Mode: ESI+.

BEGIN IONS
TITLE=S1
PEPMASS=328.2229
84.0455 8
84.0790 23
86.0955 71 C5H12N+
91.0516 8
107.0486 18 C7H7O+
110.0729 11
114.0436 14
116.0478 10
116.0701 88 C5H10NO2+
117.0730 17
136.0758 51 C8H10NO+
169.0751 18 C11H9N2+
180.1694 8
181.0962 9 C9H13N2O2+
185.1668 100
186.1688 19
213.1610 42
221.0894 17
229.1509 9
271.0977 11
297.0403 8
299.1418 12
END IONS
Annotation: Ion C16H30N3O4+, likely [M+H]+ of C16H29N3O4; structure open. This scan alone may not settle the call. RT 1.9 min.
Possible structures for C16H29N3O4 [M+H]+ (probability): Ile-Val-Pro, CCC(C)C(N)C(=O)NC(C(=O)N1CCCC1C(=O)O)C(C)C (15%); Leu-Val-Pro, CC(C)CC(N)C(=O)NC(C(=O)N1CCCC1C(=O)O)C(C)C (13%); Val-Leu-Pro, CC(C)CC(NC(=O)C(N)C(C)C)C(=O)N1CCCC1C(=O)O (8%); Val-Ile-Pro, CCC(C)C(NC(=O)C(N)C(C)C)C(=O)N1CCCC1C(=O)O (7%); not listed (57%)

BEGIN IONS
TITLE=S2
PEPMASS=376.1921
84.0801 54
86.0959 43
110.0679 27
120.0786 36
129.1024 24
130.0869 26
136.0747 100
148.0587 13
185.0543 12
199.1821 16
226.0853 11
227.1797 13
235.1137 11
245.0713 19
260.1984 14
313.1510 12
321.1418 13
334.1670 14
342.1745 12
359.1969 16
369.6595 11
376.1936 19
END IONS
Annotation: Fragments with one fitting formula: 130.0869 C6H12NO2+, 86.0959 C5H12N+, 84.0801 C5H10N+. Commonly read as 86.0959 (leucine or isoleucine immonium), 84.0801 (lysine or pipecolate immonium), though other structures fit. No confident formula. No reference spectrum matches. RT 1.8 min.

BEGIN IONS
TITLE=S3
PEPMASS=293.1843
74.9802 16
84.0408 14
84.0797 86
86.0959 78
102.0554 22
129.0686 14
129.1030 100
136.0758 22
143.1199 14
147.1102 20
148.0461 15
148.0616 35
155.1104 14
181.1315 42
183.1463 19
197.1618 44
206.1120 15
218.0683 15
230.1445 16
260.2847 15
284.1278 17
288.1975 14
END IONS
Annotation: Fragments with one fitting formula: 102.0554 C4H8NO2+, 86.0959 C5H12N+, 84.0797 C5H10N+. Commonly read as 86.0959 (leucine or isoleucine immonium), 84.0797 (lysine or pipecolate immonium), though other structures fit. Formula candidates: C16H25N2O3+ (45% of fragment height). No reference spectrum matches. RT 1.6 min.

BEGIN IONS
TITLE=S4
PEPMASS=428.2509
84.0431 11
86.0953 21 C5H12N+
127.0860 10 C6H11N2O+
129.1010 15
150.0919 16 C9H12NO+
155.0825 26
157.0981 8
169.1343 14 C9H17N2O+
197.1277 12 C10H17N2O2+
213.1292 6
216.1233 8
229.1543 11 C11H21N2O3+
254.1522 14 C17H20NO+
265.1558 10
325.2224 12 C16H29N4O3+
329.1821 100 C14H25N4O5+ loss of C5H9NO
343.1595 7 C14H23N4O6+ loss of C5H11N
353.2147 16 C17H29N4O4+ loss of C2H5NO2
391.1877 23
409.1978 10
426.2438 7
428.2496 70
END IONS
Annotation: Tentatively CC(C)C(N)C(=O)N1CCCC1C(=O)NCC(=O)NC(C(=O)NCC(=O)O)C(C)C or a related isomer (C19H33N5O6, [M+H]+). Likely class: Polypeptides. RT 1.7 min.
Possible structures for C19H33N5O6 [M+H]+ (probability): CC(C)C(N)C(=O)N1CCCC1C(=O)NCC(=O)NC(C(=O)NCC(=O)O)C(C)C (69%); not listed (31%)

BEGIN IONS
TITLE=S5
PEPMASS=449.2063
86.0957 5 C5H12N+
104.0520 100 C4H10NS+
106.0492 7 C3H8NO3+
110.0705 7 C5H8N3+
116.0696 48 C5H10NO2+
130.0864 29 C6H12NO2+
141.0665 9 C6H9N2O2+
175.1087 27 C10H13N3+•
183.1501 11
185.0918 66 C8H13N2O3+
203.1028 70 C8H15N2O4+
211.1418 7
215.1390 7 C10H19N2O3+
233.1109 6
247.1111 87 C10H19N2O3S+
248.1182 7
316.1332 69
317.1387 11
334.1420 12 C13H24N3O5S+
387.1606 6
447.2177 8
449.2067 10 C18H33N4O7S+ precursor
END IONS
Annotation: Likely CSCCC(NC(=O)C(NC(=O)C(N)C(C)O)C(C)O)C(=O)N1CCCC1C(=O)O or a close isomer (C18H32N4O7S, [M+H]+). Likely class: Carboxylic acids and derivatives. RT 1.6 min.
Possible structures for C18H32N4O7S [M+H]+ (probability): CSCCC(NC(=O)C(NC(=O)C(N)C(C)O)C(C)O)C(=O)N1CCCC1C(=O)O (77%); not listed (23%)

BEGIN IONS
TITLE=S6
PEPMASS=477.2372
87.0560 3
102.0525 5
129.0992 5
150.0527 10
151.0635 13
152.0636 3
157.0981 12
168.0634 14
171.1125 3
185.0937 4
214.0515 40 C9H12NO3S+
229.1543 100 C11H21N2O3+
230.1155 7
230.1580 15
247.1313 6 C15H19O3+
249.0918 32
250.0921 12 C9H16NO7+
346.1434 3
376.1916 5
459.2298 4
475.2272 3
477.2381 11 C20H37N4O7S+ precursor
END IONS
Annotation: Ion C20H37N4O7S+, likely [M+H]+ of C20H36N4O7S; structure open. Likely class: Polypeptides. RT 1.6 min.
Possible structures for C20H36N4O7S [M+H]+ (probability): CCC(C)C(NC(=O)C1CCCN1C(=O)C(CCS(C)=O)NC(=O)C(N)C(C)O)C(=O)O (in silico) (8%); CC(C)CC(NC(=O)C1CCCN1C(=O)C(CCS(C)=O)NC(=O)C(N)C(C)O)C(=O)O (in silico) (3%); not listed (89%)

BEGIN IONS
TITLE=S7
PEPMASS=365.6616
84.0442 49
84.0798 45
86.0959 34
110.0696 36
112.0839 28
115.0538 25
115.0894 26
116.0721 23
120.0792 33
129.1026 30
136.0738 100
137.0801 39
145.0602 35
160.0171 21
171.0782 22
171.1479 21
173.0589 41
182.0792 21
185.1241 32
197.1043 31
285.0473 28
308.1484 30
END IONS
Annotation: Fragments with one fitting formula: 115.0538 C9H7+, 86.0959 C5H12N+, 84.0798 C5H10N+, 84.0442 C4H6NO+. Commonly read as 86.0959 (leucine or isoleucine immonium), 84.0798 (lysine or pipecolate immonium), 84.0442 (glutamate or glutamine fragment), though other structures fit. No confident formula. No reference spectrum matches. RT 1.9 min.

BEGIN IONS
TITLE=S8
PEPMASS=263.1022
86.0973 28
91.0534 55 C7H7+
98.0570 9
103.0517 17
116.0726 49
118.0655 21 C8H8N+
120.0793 88
121.0832 16
130.0617 16
130.0830 11
136.0764 14 C8H10NO+
138.0586 10
159.0944 15
175.0828 18
175.1036 11
176.0878 10
190.1341 10
203.0849 18
204.0834 12
244.1648 11
245.0908 100 C13H13N2O3+ loss of H2O
263.1038 20 C13H15N2O4+ precursor
END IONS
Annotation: Ion C13H15N2O4+, likely [M+H]+ of C13H14N2O4; structure open. RT 1.8 min.
Possible structures for C13H14N2O4 [M+H]+ (probability): O=C(O)CC1NC(=O)C(Cc2ccccc2)NC1=O (14%); not listed (86%)

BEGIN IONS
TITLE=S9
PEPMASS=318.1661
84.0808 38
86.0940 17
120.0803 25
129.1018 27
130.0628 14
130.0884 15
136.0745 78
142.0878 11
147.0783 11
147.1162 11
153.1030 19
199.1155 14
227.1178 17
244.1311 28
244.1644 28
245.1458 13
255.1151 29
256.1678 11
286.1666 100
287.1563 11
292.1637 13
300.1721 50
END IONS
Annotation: Best ion formula, uncertain: C13H24N3O6+. This scan alone may not settle the call. RT 1.7 min.

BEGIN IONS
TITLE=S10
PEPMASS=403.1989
84.0433 12 C4H6NO+
84.0799 16 C5H10N+
86.0589 12 C4H8NO+
86.0953 34 C5H12N+
125.0703 50 C6H9N2O+
130.0631 20
132.0751 12 C4H10N3O2+
159.0919 100 C10H11N2+
160.0972 12
211.1301 13 C10H17N3O2+•
228.1414 14
229.1542 12 C11H21N2O3+
256.1454 98
257.1467 15
261.1280 15
268.1314 23 C17H18NO2+
284.1399 83
289.1202 17 C18H15N3O+•
306.1447 27 C15H20N3O4+ loss of C5H7NO
401.2410 14
401.2879 35
403.1991 85 C20H27N4O5+ precursor
END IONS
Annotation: Tentatively CC(O)C(NC(=O)C(Cc1c[nH]c2ccccc12)NC(=O)C1CCCN1)C(=O)O or a related isomer (C20H26N4O5, [M+H]+). Likely class: Carboxylic acids and derivatives. RT 1.8 min.
Possible structures for C20H26N4O5 [M+H]+ (probability): CC(O)C(NC(=O)C(Cc1c[nH]c2ccccc12)NC(=O)C1CCCN1)C(=O)O (61%); not listed (39%)

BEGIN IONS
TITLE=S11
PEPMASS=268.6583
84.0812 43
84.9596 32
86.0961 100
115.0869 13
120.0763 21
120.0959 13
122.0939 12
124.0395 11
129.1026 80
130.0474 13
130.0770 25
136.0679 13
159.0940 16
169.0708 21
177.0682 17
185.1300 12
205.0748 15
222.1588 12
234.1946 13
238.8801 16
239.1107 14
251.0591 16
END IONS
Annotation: No confident formula. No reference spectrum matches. RT 2.0 min.

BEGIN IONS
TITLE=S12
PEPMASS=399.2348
84.0447 2 C4H6NO+
84.0788 2
86.0966 5 C5H12N+
95.0604 3 C5H7N2+
112.0879 2
115.0862 2 C5H11N2O+
129.0637 2
132.1006 2 C6H14NO2+
136.0760 2 C8H10NO+
153.1028 1 C8H13N2O+
181.1036 2
206.0927 2 C10H12N3O2+
209.0915 4 C10H13N2O3+
227.1019 2 C10H15N2O4+
251.1130 3 C11H15N4O3+
252.0964 2 C11H14N3O4+
268.1448 2 C16H18N3O+
269.1392 2
271.1791 2
286.1510 19 C11H20N5O4+
287.1520 2
399.2356 100 C17H31N6O5+ precursor
END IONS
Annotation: Ion C17H31N6O5+, likely [M+H]+ of C17H30N6O5; structure open. This scan alone may not settle the call. RT 1.9 min.

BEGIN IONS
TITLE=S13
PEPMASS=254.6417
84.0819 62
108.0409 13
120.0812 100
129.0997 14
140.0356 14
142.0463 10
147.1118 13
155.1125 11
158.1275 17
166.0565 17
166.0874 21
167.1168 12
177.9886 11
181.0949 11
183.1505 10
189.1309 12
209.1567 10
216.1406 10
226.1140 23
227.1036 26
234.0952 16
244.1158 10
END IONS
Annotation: No confident formula. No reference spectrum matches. RT 1.9 min.

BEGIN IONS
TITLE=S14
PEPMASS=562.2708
86.0954 53 C5H12N+
134.0428 21
142.1179 22
173.1286 100 C8H17N2O2+
174.1322 18
185.0925 19 C8H13N2O3+
187.1448 39 C9H19N2O2+
197.1311 21 C15H17+
201.1239 16 C9H17N2O3+
215.1007 28
215.1371 66
249.0718 23 C8H13N2O7+
256.1641 18 C12H22N3O3+
296.1960 54 C15H26N3O3+
304.1491 86 C12H22N3O6+
316.1514 22
348.1401 71 C13H22N3O8+
349.1407 19
429.2229 26 C20H33N2O8+
429.2504 18
449.1836 34 C17H29N4O10+
562.2733 91 C23H40N5O11+ precursor
END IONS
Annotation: Ion C23H40N5O11+, likely [M+H]+ of C23H39N5O11; structure open. Likely class: Carboxylic acids and derivatives. RT 1.8 min.

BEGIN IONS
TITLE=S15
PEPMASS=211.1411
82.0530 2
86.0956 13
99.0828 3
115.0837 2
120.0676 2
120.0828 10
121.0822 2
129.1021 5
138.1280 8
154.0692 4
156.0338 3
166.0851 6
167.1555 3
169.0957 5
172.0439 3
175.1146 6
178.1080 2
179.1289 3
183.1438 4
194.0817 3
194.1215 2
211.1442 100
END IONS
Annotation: Fragments with one fitting formula: 138.1280 C9H16N+, 86.0956 C5H12N+. Commonly read as 86.0956 (leucine or isoleucine immonium), though other structures fit. No confident formula. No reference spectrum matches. RT 1.7 min.

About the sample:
Study organism: Homo sapiens
Instrument: maXis
Study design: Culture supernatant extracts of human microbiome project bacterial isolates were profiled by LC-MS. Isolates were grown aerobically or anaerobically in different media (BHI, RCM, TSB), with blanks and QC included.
Medium: reinforced clostridial medium
Strain: Staphylococcus epidermidis BCM0060
Material: culture supernatant
Method: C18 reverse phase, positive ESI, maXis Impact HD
Extract: SPE, 100% methanol elution
Setting: aerobic
Title: HMP cultures full set
Keywords: bacteria, cultures, gut
Accession: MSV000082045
